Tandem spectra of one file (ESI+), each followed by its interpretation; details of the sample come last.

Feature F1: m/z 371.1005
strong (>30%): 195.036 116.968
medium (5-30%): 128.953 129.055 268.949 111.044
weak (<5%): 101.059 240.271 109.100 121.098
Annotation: Low-mass fragments fit 129.055 C6H9O3+, 111.044 C6H7O2+. Formula: undetermined. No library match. Elutes at 2077 s.

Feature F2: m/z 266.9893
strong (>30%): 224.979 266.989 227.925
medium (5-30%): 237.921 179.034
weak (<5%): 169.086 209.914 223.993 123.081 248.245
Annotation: Reads as inorganic or metal-containing ion. Elutes at 2079 s.

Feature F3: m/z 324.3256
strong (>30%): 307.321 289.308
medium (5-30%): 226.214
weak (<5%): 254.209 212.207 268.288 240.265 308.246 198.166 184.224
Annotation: Composition C21H42NO+; not identified further. A better scan would help confirm this. Elutes at 2082 s.

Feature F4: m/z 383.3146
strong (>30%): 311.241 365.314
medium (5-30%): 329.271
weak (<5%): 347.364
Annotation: Composition C23H43O4+; not identified further. A better scan would help confirm this. Much of the strong signal is not assigned to this ion. Elutes at 2105 s.

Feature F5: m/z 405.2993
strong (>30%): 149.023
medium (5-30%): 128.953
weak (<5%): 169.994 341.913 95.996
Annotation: Tentative composition C25H41O4+. Class: Benzene and substituted derivatives. A better scan would help confirm this. Elutes at 2118 s.
Annotated peaks: 149.023: C8H5O3+

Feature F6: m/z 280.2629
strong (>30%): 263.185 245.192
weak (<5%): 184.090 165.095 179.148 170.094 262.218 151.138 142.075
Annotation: Tentative composition C18H34NO+. Possibly formed in the source. Much of the strong signal is not assigned to this ion. Elutes at 2127 s.

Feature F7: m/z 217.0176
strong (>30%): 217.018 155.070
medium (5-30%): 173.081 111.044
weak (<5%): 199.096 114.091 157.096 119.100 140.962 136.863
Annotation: Low-mass fragments fit 111.044 C6H7O2+. Formula: undetermined. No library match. Elutes at 2129 s.

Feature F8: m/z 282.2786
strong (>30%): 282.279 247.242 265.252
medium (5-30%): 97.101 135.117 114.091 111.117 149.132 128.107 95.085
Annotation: Tentatively the lipid FA 18:1 amide (C18H35NO, [M+H]+). Elutes at 2136 s.
Annotated peaks: 282.279: C18H36NO+ precursor; 265.252: C18H33O+ loss of NH3; 247.242: C18H31+ loss of H2O + NH3; 149.132: C11H17+; 135.117: C10H15+; 128.107: C7H14NO+; 114.091: C6H12NO+; 111.117: C8H15+; 97.101: C7H13+; 95.085: C7H11+

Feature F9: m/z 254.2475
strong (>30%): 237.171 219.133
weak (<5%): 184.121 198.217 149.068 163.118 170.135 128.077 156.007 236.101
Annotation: Composition C16H32NO+; not identified further. A better scan would help confirm this. Much of the strong signal is not assigned to this ion. Elutes at 2144 s.

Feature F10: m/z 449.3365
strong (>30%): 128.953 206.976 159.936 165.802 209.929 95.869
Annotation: Tentative composition C26H45N2O4+. A better scan would help confirm this. Elutes at 2147 s.

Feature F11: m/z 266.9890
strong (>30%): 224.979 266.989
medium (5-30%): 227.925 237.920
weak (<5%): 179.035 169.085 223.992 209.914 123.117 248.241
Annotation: Reads as inorganic or metal-containing ion. Elutes at 2157 s.

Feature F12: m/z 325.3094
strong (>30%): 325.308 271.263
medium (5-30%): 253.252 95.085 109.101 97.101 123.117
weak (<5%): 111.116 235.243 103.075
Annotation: Ranked ion formulas (unconfirmed): C21H41O2+ 0.89. Top candidate: [M+H]+ of C21H40O2. Under C21H41O2+: peaks explained: 271.263 C17H35O2+, 253.252 C17H33O+, 123.117 C9H15+, 109.101 C8H13+, 97.101 C7H13+, 95.085 C7H11+. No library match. Elutes at 2163 s.

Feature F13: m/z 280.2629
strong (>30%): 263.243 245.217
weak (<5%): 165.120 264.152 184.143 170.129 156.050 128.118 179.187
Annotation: Tentative composition C18H34NO+. Much of the strong signal is not assigned to this ion. Elutes at 2189 s.

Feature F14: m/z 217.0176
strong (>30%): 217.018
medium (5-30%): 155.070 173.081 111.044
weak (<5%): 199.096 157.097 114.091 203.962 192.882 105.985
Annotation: Low-mass fragments fit 111.044 C6H7O2+. Formula: undetermined. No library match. Elutes at 2194 s.

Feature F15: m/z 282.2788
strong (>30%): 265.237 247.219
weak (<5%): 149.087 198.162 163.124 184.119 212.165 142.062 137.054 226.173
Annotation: Tentative composition C18H36NO+. Much of the strong signal is not assigned to this ion. Elutes at 2197 s.

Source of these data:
Source: Homo sapiens
Mass spectrometer: LTQ Orbitrap Velos
Method: lipidomics, positive mode
Time: 3 hours
Treatment: MERS-CoV expressing RFP infection
Material: Calu-3 2B4 cells
Title: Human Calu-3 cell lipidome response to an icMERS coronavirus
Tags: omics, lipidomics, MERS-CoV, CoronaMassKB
